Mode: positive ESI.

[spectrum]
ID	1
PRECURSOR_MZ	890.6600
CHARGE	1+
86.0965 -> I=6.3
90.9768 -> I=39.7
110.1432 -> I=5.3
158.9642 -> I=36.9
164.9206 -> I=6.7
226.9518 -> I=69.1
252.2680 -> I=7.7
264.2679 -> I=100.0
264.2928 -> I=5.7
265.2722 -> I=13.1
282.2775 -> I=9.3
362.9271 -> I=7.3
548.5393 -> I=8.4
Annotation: Likely the lipid Hex2Cer 36:1;O2 (C48H91NO13, [M+H]+). Much of the strong signal is not assigned to this ion. RT = 7.7 min

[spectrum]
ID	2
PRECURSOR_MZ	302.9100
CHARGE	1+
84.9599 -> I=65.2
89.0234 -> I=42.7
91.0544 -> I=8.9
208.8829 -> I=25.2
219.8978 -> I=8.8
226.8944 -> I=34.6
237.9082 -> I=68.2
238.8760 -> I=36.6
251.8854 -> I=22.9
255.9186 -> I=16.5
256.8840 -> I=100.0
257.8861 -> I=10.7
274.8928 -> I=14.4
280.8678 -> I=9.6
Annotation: Likely inorganic or metal-containing ion. RT = 7.8 min

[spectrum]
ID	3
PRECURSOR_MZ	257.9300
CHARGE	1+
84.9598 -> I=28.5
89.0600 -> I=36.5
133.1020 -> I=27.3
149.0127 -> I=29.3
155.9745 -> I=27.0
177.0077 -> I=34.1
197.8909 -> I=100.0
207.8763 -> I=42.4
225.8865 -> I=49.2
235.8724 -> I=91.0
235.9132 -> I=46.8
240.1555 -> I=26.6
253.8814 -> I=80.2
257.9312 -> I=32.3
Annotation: Likely inorganic or metal-containing ion. RT = 8.0 min

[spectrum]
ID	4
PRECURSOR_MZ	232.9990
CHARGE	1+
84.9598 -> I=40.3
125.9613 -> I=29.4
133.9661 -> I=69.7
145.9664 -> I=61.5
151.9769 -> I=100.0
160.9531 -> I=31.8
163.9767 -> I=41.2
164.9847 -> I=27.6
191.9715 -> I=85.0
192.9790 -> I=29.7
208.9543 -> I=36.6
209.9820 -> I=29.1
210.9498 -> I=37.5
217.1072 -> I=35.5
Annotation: Likely inorganic or metal-containing ion. RT = 8.0 min

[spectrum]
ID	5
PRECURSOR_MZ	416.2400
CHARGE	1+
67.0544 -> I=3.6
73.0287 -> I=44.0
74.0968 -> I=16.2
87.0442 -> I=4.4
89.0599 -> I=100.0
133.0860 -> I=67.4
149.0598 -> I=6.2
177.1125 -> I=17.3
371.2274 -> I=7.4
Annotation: By mass alone: 89.0599 C4H9O2+, 74.0968 C4H12N+, 73.0287 C3H5O2+. Tentative formulas, best first: C19H34N3O7+ 0.32. RT = 8.1 min

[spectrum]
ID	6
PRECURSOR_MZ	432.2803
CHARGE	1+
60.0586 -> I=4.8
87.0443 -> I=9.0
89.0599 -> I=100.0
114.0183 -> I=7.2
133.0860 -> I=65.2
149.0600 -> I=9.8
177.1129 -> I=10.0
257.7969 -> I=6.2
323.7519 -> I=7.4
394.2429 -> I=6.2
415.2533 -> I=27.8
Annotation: [M+NH4]+ of C18H38O10, probably Nonaethylene glycol, OCCOCCOCCOCCOCCOCCOCCOCCOCCO. RT = 8.2 min.
Fragment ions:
- 415.2533 C18H39O10+ loss of NH3
- 177.1129 C8H17O4+
- 149.0600 C9H9O2+
- 133.0860 C6H13O3+
- 89.0599 C4H9O2+
- 87.0443 C4H7O2+
Ranked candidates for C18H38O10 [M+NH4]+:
- Nonaethylene glycol, OCCOCCOCCOCCOCCOCCOCCOCCOCCO, p=86%
- none of these, p=14%

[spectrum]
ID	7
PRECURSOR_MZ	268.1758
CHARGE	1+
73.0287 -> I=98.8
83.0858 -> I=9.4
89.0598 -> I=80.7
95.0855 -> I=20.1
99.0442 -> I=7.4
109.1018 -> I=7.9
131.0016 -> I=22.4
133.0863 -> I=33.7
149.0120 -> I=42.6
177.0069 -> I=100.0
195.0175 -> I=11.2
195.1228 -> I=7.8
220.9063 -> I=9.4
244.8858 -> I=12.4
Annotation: Composition C11H26NO6+; not identified further. RT = 8.2 min.
Fragment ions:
- 195.1228 C8H19O5+ loss of C3H7NO
- 133.0863 C6H13O3+
- 109.1018 C8H13+
- 99.0442 C5H7O2+
- 95.0855 C7H11+
- 89.0598 C4H9O2+
- 83.0858 C6H11+
- 73.0287 C3H5O2+
Ranked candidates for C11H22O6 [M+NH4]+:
- 3-[2-[2-[2-(2-hydroxyethoxy)ethoxy]ethoxy]ethoxy]propanal, O=CCCOCCOCCOCCOCCO, p=25%
- CCOCCOCCOCCOCCOC=O (in silico), p=6%
- 2-[2-[2-[2-(oxiran-2-ylmethoxy)ethoxy]ethoxy]ethoxy]ethanol, OCCOCCOCCOCCOCC1CO1, p=3%
- none of these, p=66%

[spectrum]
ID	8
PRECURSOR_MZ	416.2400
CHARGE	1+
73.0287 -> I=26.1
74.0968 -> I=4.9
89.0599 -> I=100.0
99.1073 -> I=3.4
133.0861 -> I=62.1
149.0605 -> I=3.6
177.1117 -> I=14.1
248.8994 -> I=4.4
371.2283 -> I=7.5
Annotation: By mass alone: 89.0599 C4H9O2+, 73.0287 C3H5O2+. Tentative formulas, best first: C19H34N3O7+ 0.09. RT = 8.6 min

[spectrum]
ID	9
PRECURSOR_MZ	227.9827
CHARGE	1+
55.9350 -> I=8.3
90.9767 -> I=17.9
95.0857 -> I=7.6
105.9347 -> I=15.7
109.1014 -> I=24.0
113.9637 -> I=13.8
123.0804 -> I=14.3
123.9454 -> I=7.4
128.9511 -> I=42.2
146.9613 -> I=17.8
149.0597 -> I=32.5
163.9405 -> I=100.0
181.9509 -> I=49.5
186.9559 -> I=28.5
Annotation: Likely inorganic or metal-containing ion. RT = 8.7 min

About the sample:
Organism or sample type: Homo sapiens
MS platform: Q Exactive
This injection: extract: ethanol-water (9:1); method: C18 reverse phase, positive ESI, Q Exactive; time: day 3; material: feces
Tags: SEED, untargeted metabolomics, fecal
